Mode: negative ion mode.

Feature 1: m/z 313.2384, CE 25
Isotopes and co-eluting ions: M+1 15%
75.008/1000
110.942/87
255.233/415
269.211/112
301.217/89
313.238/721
C18H33O4-; most likely C18H34O4 as [M-H]-. No structure assigned. Elutes at 23.5 min.

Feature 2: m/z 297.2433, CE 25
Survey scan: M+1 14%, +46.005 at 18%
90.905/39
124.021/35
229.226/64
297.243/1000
Ion formula probably C18H33O3-. A better scan would help confirm this. Elutes at 23.5 min.

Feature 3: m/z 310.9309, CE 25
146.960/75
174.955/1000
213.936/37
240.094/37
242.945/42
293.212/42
Likely inorganic or metal-containing ion. Confidence 0.80. The spectrum may be mixed. Elutes at 23.5 min.

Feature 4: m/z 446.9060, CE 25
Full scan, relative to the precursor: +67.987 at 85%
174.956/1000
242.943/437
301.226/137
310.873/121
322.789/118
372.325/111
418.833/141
Likely inorganic or metal-containing ion. Confidence 0.80. Elutes at 23.5 min.

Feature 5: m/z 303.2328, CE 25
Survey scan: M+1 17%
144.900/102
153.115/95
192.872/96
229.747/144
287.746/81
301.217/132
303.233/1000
Ion formula C20H31O2-; adduct and structure open. A better scan would help confirm this. Elutes at 23.5 min.

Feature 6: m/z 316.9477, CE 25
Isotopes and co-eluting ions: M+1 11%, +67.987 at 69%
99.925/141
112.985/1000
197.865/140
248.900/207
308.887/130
Likely inorganic or metal-containing ion. Confidence 0.65. Elutes at 23.5 min.

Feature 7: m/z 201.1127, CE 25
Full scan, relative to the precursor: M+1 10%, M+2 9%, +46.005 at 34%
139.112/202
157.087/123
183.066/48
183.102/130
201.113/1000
Ion formula probably C10H17O4-. Confidence 0.81. Elutes at 23.5 min.
Fragment ions: 139.112 C9H15O- (loss of CH2O3); 157.087 C8H13O3- (loss of C2H4O); 183.102 C10H15O3- (loss of H2O); 201.113 C10H17O4- precursor

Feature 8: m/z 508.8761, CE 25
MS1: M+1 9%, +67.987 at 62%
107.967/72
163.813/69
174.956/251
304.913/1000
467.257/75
Likely inorganic or metal-containing ion. Confidence 0.65. Elutes at 23.5 min.

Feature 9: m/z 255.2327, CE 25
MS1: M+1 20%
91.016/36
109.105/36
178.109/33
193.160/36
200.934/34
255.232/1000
Ion formula probably C16H31O2-. Elutes at 23.5 min.

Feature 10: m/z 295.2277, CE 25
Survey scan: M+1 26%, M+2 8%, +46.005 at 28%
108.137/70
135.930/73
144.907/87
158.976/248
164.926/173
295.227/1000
Likely inorganic or metal-containing ion. A better scan would help confirm this. Confidence 0.78. Elutes at 23.5 min.

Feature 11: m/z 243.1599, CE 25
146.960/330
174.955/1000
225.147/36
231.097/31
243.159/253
Ion formula probably C13H23O4-. Some main peaks are unassigned, so the spectrum may be mixed. The spectrum may be mixed. Elutes at 23.5 min.

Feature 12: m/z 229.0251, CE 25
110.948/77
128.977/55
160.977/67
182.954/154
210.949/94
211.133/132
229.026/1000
Likely inorganic or metal-containing ion. A better scan would help confirm this. Confidence 0.78. The spectrum may be mixed. Elutes at 23.5 min.

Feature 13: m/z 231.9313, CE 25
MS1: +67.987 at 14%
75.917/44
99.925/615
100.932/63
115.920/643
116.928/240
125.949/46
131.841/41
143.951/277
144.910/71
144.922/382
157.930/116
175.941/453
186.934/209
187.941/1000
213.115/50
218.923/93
Likely inorganic or metal-containing ion. Confidence 0.80. Elutes at 23.5 min.

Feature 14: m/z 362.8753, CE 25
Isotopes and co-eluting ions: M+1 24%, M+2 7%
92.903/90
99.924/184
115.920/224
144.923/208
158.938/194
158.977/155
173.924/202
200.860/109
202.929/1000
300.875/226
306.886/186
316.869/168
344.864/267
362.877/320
Likely inorganic or metal-containing ion. Confidence 0.80. Elutes at 23.5 min.

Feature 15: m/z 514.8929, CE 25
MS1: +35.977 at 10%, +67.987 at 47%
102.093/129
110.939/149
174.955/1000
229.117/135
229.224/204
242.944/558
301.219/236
Likely inorganic or metal-containing ion. A better scan would help confirm this. Confidence 0.78. Elutes at 23.5 min.

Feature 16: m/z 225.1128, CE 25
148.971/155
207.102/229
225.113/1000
C12H17O4-; most likely C12H18O4 as [M-H]-. No structure assigned. A better scan would help confirm this. Confidence 0.81. The spectrum may be mixed. Elutes at 23.5 min.
Fragment ions: 207.102 C12H15O3- (loss of H2O); 225.113 C12H17O4- precursor

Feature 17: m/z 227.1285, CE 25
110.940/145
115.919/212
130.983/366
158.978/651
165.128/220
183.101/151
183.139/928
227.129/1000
Tentatively the lipid FA 12:2;O2 (C12H20O4, [M-H]-). The spectrum may be mixed. Elutes at 23.5 min.

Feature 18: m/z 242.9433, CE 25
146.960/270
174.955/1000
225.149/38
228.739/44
Likely inorganic or metal-containing ion. A better scan would help confirm this. Confidence 0.78. The spectrum may be mixed. Elutes at 23.5 min.

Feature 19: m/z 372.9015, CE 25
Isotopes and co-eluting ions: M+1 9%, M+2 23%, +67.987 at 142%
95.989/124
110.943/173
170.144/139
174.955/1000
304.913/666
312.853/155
Likely inorganic or metal-containing ion. A better scan would help confirm this. Confidence 0.78. Elutes at 23.5 min.

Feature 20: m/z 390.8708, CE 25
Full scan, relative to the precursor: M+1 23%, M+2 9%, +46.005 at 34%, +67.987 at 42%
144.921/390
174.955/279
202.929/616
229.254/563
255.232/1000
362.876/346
Likely inorganic or metal-containing ion. Confidence 0.80. Elutes at 23.5 min.

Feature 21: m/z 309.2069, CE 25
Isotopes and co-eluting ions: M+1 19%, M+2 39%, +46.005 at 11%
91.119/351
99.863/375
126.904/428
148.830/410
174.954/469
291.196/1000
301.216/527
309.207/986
Ion formula probably C18H29O4-. Elutes at 23.5 min.

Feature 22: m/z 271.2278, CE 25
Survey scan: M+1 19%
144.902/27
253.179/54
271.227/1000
Ion formula probably C16H31O3-. A better scan would help confirm this. Elutes at 23.5 min.

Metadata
Species: Mus musculus
MS platform: Thermo Q Exactive Plus Orbitrap
This injection: material: liver; genotype: wild type; treatment: 24 h fasting, no NAC; method: negative mode, reversed phase C18; chromatography: Reversed phase; ACQUITY UPLC CSH C18 (100 x 2.1mm,1.7um)
Project: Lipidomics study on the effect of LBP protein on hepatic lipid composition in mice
